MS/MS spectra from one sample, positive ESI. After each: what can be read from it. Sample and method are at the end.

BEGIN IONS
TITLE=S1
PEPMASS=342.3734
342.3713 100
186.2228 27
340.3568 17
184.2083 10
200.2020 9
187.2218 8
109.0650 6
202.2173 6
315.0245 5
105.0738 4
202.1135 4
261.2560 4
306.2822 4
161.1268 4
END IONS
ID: Tentative composition C22H48NO+. tR 3.4 min.

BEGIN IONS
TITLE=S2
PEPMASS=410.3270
357.2780 100 C24H37O2+ loss of 2 H2O + NH3
355.2628 71
337.2526 45
358.2818 23
147.1169 22 C11H15+
247.1690 21
215.1794 21 C16H23+ loss of C8H21NO4
135.1169 21 C10H15+
213.1649 21 C16H21+ loss of C8H23NO4
356.2659 21
338.2554 19
161.1340 19 C12H17+
159.1171 17 C12H15+
133.1009 17 C10H13+
END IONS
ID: Likely Deoxycholic acid, CC(CCC(=O)O)C1CCC2C3CCC4CC(O)CCC4(C)C3CC(O)C12C or a close isomer (C24H40O4, [M+NH4]+). Likely class: Steroids and steroid derivatives. (p = 0.90). tR 3.2 min.
Possible structures for C24H40O4 [M+NH4]+ (probability): Deoxycholic acid, CC(CCC(=O)O)C1CCC2C3CCC4CC(O)CCC4(C)C3CC(O)C12C 0.15 | Hyodeoxycholic acid, CC(CCC(=O)O)C1CCC2C3CC(O)C4CC(O)CCC4(C)C3CCC12C 0.11 | ChenoDeoxyCholic acid, CC(CCC(=O)O)C1CCC2C3C(O)CC4CC(O)CCC4(C)C3CCC12C 0.07 | CC1CCC2(C)C(C1)CC(O)C1C3CCC(C(C)CCC(=O)O)C3C(O)CC12 0.06 | CC(CCC(=O)O)C1CCC2C3CCC4CC(O)CCC4(C)C3C(O)CC12C 0.04 | not listed 0.57

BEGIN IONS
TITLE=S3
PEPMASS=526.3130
184.0737 100 C5H15NO4P+
341.3037 97 C21H41O3+ loss of C3H8NO6P
173.0237 25
342.3032 25 C20H40NO3+ loss of C4H9O6P
155.0112 17 C3H8O5P+
185.0750 17
104.1045 13
354.3032 11 C21H40NO3+ loss of C3H9O6P
184.0416 11
98.9829 11
140.0694 10
88.0426 10
95.0848 10 C7H11+
179.1895 9
END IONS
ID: Tentatively the lipid LPS 18:0 (C24H48NO9P, [M+H]+). (p = 0.54). tR 4.0 min.

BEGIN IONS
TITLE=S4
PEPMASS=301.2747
133.1028 100 C10H13+ loss of C8H24O3
131.0850 16
117.0731 15
134.1031 13
147.1184 12 C11H15+ loss of C7H22O3
173.1332 12
185.1295 12
174.1426 12
129.0691 11
186.1389 10
121.1010 9 C9H13+ loss of C9H24O3
109.1025 9 C8H13+ loss of C10H24O3
159.1154 9
95.0866 9 C7H11+
END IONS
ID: C18H37O3+; most likely C18H36O3 as [M+H]+. No structure assigned. This scan alone may not settle the call. (p = 0.84). tR 4.5 min.
Possible structures for C18H36O3 [M+H]+ (probability): methyl 9-hydroxyheptadecanoate, CCCCCCCCC(O)CCCCCCCC(=O)OC 0.07 | 8-hydroxyoctadecanoic acid, CCCCCCCCCCC(O)CCCCCCC(=O)O 0.03 | 7-hydroxyoctadecanoic acid, CCCCCCCCCCCC(O)CCCCCC(=O)O 0.03 | 9-hydroxy-octadecanoate, CCCCCCCCCC(O)CCCCCCCC(=O)O 0.03 | not listed 0.84

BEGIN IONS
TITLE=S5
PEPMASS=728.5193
146.9831 100 C2H5NaO4P+
184.0742 89
545.4441 29
523.4709 24
669.4514 23 C35H67NaO8P+ loss of C3H9N
546.4569 22
728.5136 18 precursor
211.2057 17 C14H27O+
524.4741 15
670.4414 11 C34H66NNaO8P+ loss of C4H10
523.4097 9
544.5127 9
164.9933 8 C2H7NaO5P+
547.4728 8
END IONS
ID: Tentative composition C38H76NNaO8P+. Likely class: Glycerophospholipids. (p = 0.75). tR 6.3 min.

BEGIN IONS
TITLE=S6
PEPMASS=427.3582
165.0909 100 C10H13O2+
95.0803 15
166.0947 14
205.1296 12
163.0782 12
85.0196 10
279.0729 9
425.3265 9
179.1102 9
164.1616 9
158.9661 8
81.0548 8
271.1522 8
163.0409 7
END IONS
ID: Tentative composition C29H47O2+. (p = 0.56). tR 4.7 min.

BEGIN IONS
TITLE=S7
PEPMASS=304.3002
212.2377 100 C14H30N+ loss of C7H8
91.0541 61 C7H7+
304.2998 30 precursor
213.2429 14
92.0581 4
119.0868 3
92.0371 3
95.0513 3
173.1346 3
254.2737 3
85.1023 3
161.1294 3
61.9499 2
129.0695 2
END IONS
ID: Composition C21H38N+; not identified further. Likely class: Benzene and substituted derivatives. This scan alone may not settle the call. (p = 0.98). tR 3.9 min.

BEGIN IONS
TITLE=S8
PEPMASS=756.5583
756.5585 100 precursor
184.0743 76 C5H15NO4P+
126.0216 8
480.2834 6
237.1826 6
86.0991 5
219.1414 5
164.9971 5
185.0783 5
399.4654 5
669.7857 5
151.0301 4
754.5388 4
322.2262 4
END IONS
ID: Probably PC 34:3, C42H78NO8P, as [M+H]+. This scan alone may not settle the call. (p = 0.72). tR 7.1 min.

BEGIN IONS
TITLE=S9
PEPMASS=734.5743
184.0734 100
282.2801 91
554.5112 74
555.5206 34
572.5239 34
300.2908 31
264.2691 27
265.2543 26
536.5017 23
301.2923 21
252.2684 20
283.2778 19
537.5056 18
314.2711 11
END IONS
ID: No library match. Ranked ion formulas (unconfirmed): C47H76NO5+ (90% of fragment height). Mass differences fit C6H10O5 to 572.5239, C6H12O6 to 554.5112. tR 7.1 min.

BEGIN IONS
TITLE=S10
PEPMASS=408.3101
355.2629 100 C24H35O2+ loss of 2 H2O + NH3
309.2576 98 C23H33+ loss of CH9NO4
325.2522 98 C23H33O+ loss of CH9NO3
147.1184 91 C11H15+
145.1021 90 C11H13+
371.2584 59
199.1485 48 C15H19+
353.2458 45
159.1172 40 C12H15+
326.2545 38
161.1327 37 C12H17+
213.1659 35 C16H21+ loss of C8H21NO4
337.2527 32 C24H33O+ loss of H9NO3
149.1314 31
END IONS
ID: Likely 12-Ketolithocholic acid, CC(CCC(=O)O)C1CCC2C3CCC4CC(O)CCC4(C)C3CC(=O)C12C or a close isomer (C24H38O4, [M+NH4]+). Likely class: Steroids and steroid derivatives. (p = 0.87). tR 3.0 min.
Possible structures for C24H38O4 [M+NH4]+ (probability): 12-Ketolithocholic acid, CC(CCC(=O)O)C1CCC2C3CCC4CC(O)CCC4(C)C3CC(=O)C12C 0.40 | 7alpha-hydroxy-3-oxo-5beta-cholan-24-oate, CC(CCC(=O)O)C1CCC2C3C(O)CC4CC(=O)CCC4(C)C3CCC12C 0.08 | 7beta-Hydroxy-12-oxo-5beta-cholan-24-oic Acid, CC(CCC(=O)O)C1CCC2C3C(O)CC4CCCCC4(C)C3CC(=O)C12C 0.05 | CC(CCC(=O)O)C1CCC2C3CC(=O)C4CC(O)CCC4(C)C3CCC12C 0.03 | not listed 0.44

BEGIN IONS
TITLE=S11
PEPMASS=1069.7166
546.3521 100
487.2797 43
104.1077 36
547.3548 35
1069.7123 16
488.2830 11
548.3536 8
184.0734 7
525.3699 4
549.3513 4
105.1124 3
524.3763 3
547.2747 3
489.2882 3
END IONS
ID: Composition C52H108N2NaO14P2+; not identified further. Much of the strong signal is not assigned to this ion. tR 4.3 min.

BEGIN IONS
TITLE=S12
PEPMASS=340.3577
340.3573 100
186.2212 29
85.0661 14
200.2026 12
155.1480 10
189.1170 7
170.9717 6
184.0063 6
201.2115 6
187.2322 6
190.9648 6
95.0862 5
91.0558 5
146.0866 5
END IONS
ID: Tentative composition C22H46NO+. tR 3.8 min.

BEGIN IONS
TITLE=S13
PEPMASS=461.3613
165.0919 100 C10H13O2+
137.0989 19
177.0887 18
166.0967 17
205.1228 14 C13H17O2+
191.1096 13
133.1036 11
139.0765 11 C8H11O2+
149.0959 11 C10H13O+
179.0710 11 C10H11O3+
151.0846 9
288.1197 9
97.0673 8
235.1227 8
END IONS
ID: Tentative composition C29H49O4+. Likely class: Prenol lipids. (p = 0.80). tR 4.6 min.
Possible structures for C29H48O4 [M+H]+ (probability): 13'-carboxy-alpha-tocopherol, Cc1c(C)c2c(c(C)c1O)CCC(C)(CCCC(C)CCCC(C)CCCC(C)C(=O)O)O2 0.40 | not listed 0.60

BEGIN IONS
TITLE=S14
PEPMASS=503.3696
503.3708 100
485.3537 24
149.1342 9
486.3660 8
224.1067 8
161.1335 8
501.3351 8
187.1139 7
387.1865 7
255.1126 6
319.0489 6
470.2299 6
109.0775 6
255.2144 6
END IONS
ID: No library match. No formula scored well. Small ions: 161.1335 C12H17+, 149.1342 C11H17+, 109.0775 C6H9N2+. tR 3.4 min.

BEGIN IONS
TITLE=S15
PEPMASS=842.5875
546.3526 100
487.2781 66
104.1068 33 C5H14NO+
547.3546 32
488.2830 27
548.3594 7
146.9827 6
86.0973 5 C5H12N+
489.2786 5
341.2967 4
105.1096 4
176.9971 4
524.3716 3
91.0596 3
END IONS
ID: Tentative composition C46H85NO10P+. This scan alone may not settle the call. (p = 0.75). tR 4.3 min.

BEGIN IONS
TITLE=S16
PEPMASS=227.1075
165.0710 100 C13H9+ loss of C2H6O2
166.0772 49
194.0728 43
152.0623 38
178.0791 34
211.0768 32 C14H11O2+ loss of CH4
212.0844 30
167.0852 28 C13H11+ loss of C2H4O2
177.0710 28 C14H9+ loss of CH6O2
195.0772 24
121.0647 23 C8H9O+ loss of C7H6O
176.0646 20
91.0538 19 C7H7+ loss of C8H8O2
103.0548 18 C8H7+ loss of C7H8O2
END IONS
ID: Tentatively Pinosylvin methyl ether, COc1cc(O)cc(C=Cc2ccccc2)c1 (C15H14O2, [M+H]+). Likely class: Stilbenes. (p = 0.62). tR 3.1 min.
Possible structures for C15H14O2 [M+H]+ (probability): Pinosylvin methyl ether, COc1cc(O)cc(C=Cc2ccccc2)c1 0.62 | 5-methoxy-2-[(E)-2-phenylethenyl]phenol, COc1ccc(C=Cc2ccccc2)c(O)c1 0.06 | not listed 0.32

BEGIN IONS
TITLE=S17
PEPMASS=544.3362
485.2617 100 C23H43NaO7P+ loss of C3H9N
104.1064 44 C5H14NO+
146.9833 27
486.2664 25
184.0737 24
544.3348 21 precursor
140.0671 9
339.2899 8
340.2904 8
487.2611 6
441.2404 5 C21H39NaO6P+ loss of C5H13NO
86.0830 5
485.1774 5
134.0180 5
END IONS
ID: Tentative composition C26H52NNaO7P+. Likely class: Glycerophospholipids. (p = 0.59). tR 3.9 min.

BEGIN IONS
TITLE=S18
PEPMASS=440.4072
340.3191 100 C21H42NO2+ loss of C6H12O
283.2644 60 C18H35O2+ loss of C9H19NO
440.4100 45 precursor
102.0903 23
341.3191 22 C25H41+ loss of C2H13NO3
300.2900 17 C18H38NO2+ loss of C9H16O
81.0728 17
284.2684 15
155.0110 14
188.0689 14
149.0963 13 C10H13O+
215.1564 12
91.0577 11
384.3628 11
END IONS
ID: Tentative composition C27H54NO3+. This scan alone may not settle the call. (p = 0.88). tR 5.1 min.

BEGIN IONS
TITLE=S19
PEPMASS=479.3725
165.0918 100 C10H13O2+
205.1226 17 C13H17O2+
177.0923 14 C11H13O2+
166.0962 13
191.1045 11
206.1261 9
123.1165 8 C9H15+
163.1139 8
109.1026 7 C8H13+
179.1101 6
95.0853 6 C7H11+
219.1334 6
203.1132 5
443.3428 5
END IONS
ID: C29H51O5+; most likely C29H50O5 as [M+H]+. No structure assigned. This scan alone may not settle the call. (p = 0.74). tR 4.6 min.
Possible structures for C29H50O5 [M+H]+ (probability): Cc1c(C)c2c(c(C)c1O)CCC(C)(CCCC(C)CCCC(C)(O)CCC(O)C(C)(C)O)O2 0.17 | Cc1c(C)c2c(c(C)c1O)CCC(C)(CCCC(CO)CCCC(CO)CCCC(C)CO)O2 0.07 | CCC(O)C(O)CCC(C)(O)CCCC(C)CCCC1(C)CCc2c(C)c(O)c(C)c(C)c2O1 0.05 | not listed 0.71

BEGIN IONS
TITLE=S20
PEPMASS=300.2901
264.2682 100 C18H34N+ loss of 2 H2O
282.2804 91 C18H36NO+ loss of H2O
252.2712 42 C17H34N+ loss of CH4O2
283.2798 31
93.0698 24 C7H9+
107.0864 19 C8H11+ loss of C10H27NO2
253.2815 18
109.0973 14
262.2532 13
153.1518 13
95.0840 12
133.1010 12 C10H13+ loss of C8H25NO2
96.0799 10 C6H10N+
80.0481 10
END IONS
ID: Tentatively the lipid SPB 18:1;O2 (C18H37NO2, [M+H]+). (p = 0.58). tR 3.5 min.

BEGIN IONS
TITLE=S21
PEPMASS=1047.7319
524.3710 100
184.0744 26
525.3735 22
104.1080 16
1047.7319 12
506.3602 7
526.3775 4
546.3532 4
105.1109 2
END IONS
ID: Composition C52H109N2O14P2+; not identified further. Much of the strong signal is not assigned to this ion. tR 4.3 min.

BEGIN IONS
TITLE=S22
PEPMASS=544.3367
485.2630 100 C23H43NaO7P+ loss of C3H9N
104.1077 43 C5H14NO+
146.9830 36 C2H5NaO4P+
486.2667 32
339.2890 25
184.0739 16
544.3335 11 precursor
487.2684 11
105.1124 8
441.2357 7 C21H39NaO6P+ loss of C5H13NO
340.2909 6
86.0972 5 C5H12N+
125.0004 4
140.0713 4 C7H10NO2+
END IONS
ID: C26H52NNaO7P+; most likely C26H52NO7P as [M+Na]+. No structure assigned. Likely class: Glycerophospholipids. (p = 0.95). tR 3.9 min.

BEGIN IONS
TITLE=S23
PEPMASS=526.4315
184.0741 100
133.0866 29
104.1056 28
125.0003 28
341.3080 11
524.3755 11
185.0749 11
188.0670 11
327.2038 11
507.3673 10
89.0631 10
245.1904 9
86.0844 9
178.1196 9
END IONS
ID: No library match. No formula scored well. tR 5.0 min.

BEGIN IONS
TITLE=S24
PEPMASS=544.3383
184.0739 100 C5H15NO4P+
104.1067 18 C5H14NO+
125.0014 11 C2H6O4P+
483.2463 9
185.0761 8
544.3369 6 precursor
146.9825 5
526.3291 3
484.2503 3
86.0954 2
258.1096 2
END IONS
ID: Probably LPC 20:4, C28H50NO7P, as [M+H]+. (p = 0.88). tR 3.4 min.

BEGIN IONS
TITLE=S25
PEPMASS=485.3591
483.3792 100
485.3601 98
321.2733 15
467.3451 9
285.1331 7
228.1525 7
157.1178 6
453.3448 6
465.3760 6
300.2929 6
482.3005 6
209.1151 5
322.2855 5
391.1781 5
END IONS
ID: Tentative composition C29H50NaO4+. This ion alone may not settle the call. tR 5.7 min.

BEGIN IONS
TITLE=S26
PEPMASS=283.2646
107.0862 100 C8H11+ loss of C10H24O2
121.1016 68 C9H13+ loss of C9H22O2
93.0703 66 C7H9+ loss of C11H26O2
95.0855 53 C7H11+ loss of C11H24O2
135.1171 50 C10H15+ loss of C8H20O2
149.1344 48
109.1007 39 C8H13+ loss of C10H22O2
97.0648 39 C6H9O+ loss of C12H26O
97.1014 28 C7H13+ loss of C11H22O2
91.0535 28 C7H7+ loss of C11H28O2
81.0689 24 C6H9+
111.0794 21 C7H11O+ loss of C11H24O
79.0545 20 C6H7+
163.1486 19
END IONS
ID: C18H35O2+; most likely C18H34O2 as [M+H]+. No structure assigned. Likely class: Fatty Acyls. (p = 0.87). tR 4.5 min.

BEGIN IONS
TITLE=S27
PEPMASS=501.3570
501.3621 100 precursor
197.0829 41 C10H13O4+
231.1060 10
219.0993 7
245.1275 6
287.1678 6
259.1683 6 C17H23O2+
237.1159 6
109.1026 5 C8H13+
107.0863 5 C8H11+
208.0737 5
217.0857 5 C13H13O3+
285.1366 5
307.2628 5 C20H35O2+ loss of C11H14O3
END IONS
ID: Tentative composition C31H49O5+. (p = 0.55). tR 5.5 min.

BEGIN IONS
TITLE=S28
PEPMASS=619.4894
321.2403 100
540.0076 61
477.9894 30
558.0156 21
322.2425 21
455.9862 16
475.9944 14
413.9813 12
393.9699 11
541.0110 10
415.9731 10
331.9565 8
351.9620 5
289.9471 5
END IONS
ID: Composition C36H68NaO6+; not identified further. Much of the strong signal is not assigned to this ion. tR 4.7 min.

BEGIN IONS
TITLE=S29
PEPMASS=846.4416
415.3195 100 C27H43O3+
416.3250 42
357.2772 28 C24H37O2+
415.2151 21
437.1950 21
119.0852 19 C9H11+
135.0813 15 C9H11O+
281.1393 13 C15H21O5+
355.2665 13 C24H35O2+
358.2850 9
452.2446 9 C27H34NO5+
416.2120 9 C16H34NO11+
189.1660 8
397.3111 7 C27H41O2+
END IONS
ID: C48H64NO12+; most likely C24H30O6 as [2M+NH4]+. No structure assigned. This ion alone may not settle the call. (p = 0.78). tR 3.1 min.

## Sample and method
Organism: Mus musculus
Acquired on: impact
Material: feces
Genotype: ApoE knockout
Dataset: ApoE-Knockout Mice Hypoxia Antibiotics
Tags: Fecal, Mouse, Hypoxia
